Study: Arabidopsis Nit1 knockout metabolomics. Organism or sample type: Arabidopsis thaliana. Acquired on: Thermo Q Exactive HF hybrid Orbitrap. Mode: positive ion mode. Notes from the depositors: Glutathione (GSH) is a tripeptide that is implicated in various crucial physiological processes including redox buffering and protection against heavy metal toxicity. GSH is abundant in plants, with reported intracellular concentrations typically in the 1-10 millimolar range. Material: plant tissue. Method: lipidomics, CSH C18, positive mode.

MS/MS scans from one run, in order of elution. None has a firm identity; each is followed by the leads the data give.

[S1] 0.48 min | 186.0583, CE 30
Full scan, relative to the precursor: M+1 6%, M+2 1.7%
over 50%: [186.058 [precursor]]
5 to 20%: [106.065 [C7H8N+] 130.159]
up to 5%: [74.097 81.070 [C6H9+] 93.057 [C6H7N+•] 168.048 [C8H10NOS+]]
Annotation?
Ion formula probably C8H12NO2S+. This spectrum alone may not be enough to confirm it.

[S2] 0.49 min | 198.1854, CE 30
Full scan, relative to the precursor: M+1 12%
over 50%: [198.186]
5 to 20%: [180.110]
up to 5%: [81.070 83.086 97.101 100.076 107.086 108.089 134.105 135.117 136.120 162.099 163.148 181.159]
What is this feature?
Ion formula C12H24NO+; adduct and structure open. A better scan would help confirm this.

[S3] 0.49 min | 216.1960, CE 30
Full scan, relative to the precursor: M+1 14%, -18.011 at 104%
over 50%: [83.086 [C6H11+] 142.996 160.022 163.148 [C12H19+] 181.159 [C12H21O+]]
20 to 50%: [81.070 [C6H9+] 95.049 [C6H7O+] 97.101 [C7H13+] 107.086 [C8H11+] 121.101 198.186 [C12H24NO+]]
5 to 20%: [95.086 [C7H11+] 105.045 125.096]
Annotation?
Ion formula probably C12H26NO2+.

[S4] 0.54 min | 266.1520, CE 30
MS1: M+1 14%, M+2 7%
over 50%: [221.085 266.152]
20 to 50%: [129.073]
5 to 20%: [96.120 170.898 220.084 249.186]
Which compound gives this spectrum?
Ion formula C13H25KNO2+; adduct and structure open. Another ion of the same compound would help confirm this.

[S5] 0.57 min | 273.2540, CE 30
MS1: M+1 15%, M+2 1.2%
over 50%: [228.196 [C13H26NO2+]]
20 to 50%: [175.149 193.159]
5 to 20%: [83.085 [C6H11+] 95.086 [C7H11+] 109.101 [C8H13+] 211.169 229.181]
up to 5%: [77.958 81.070 [C6H9+] 90.976 97.101 [C7H13+] 129.091 133.101]
Best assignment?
Ion formula probably C15H33N2O2+. Another ion of the same compound would help confirm this.

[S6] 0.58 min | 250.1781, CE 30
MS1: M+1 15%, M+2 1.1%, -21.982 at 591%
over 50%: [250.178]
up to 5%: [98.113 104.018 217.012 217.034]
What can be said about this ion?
Ion formula C13H25NNaO2+; adduct and structure open. Another ion of the same compound would help confirm this.

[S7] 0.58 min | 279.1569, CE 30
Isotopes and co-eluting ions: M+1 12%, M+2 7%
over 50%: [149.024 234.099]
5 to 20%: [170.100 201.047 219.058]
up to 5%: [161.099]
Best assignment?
Ion formula probably C14H24NaO4+. Another ion of the same compound would help confirm this.

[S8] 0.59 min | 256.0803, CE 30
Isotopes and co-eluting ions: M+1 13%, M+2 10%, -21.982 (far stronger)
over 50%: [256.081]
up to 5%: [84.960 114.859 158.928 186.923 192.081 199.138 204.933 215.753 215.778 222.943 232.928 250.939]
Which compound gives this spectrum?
Ion formula C10H19NNaOS2+; adduct and structure open. Another ion of the same compound would help confirm this.
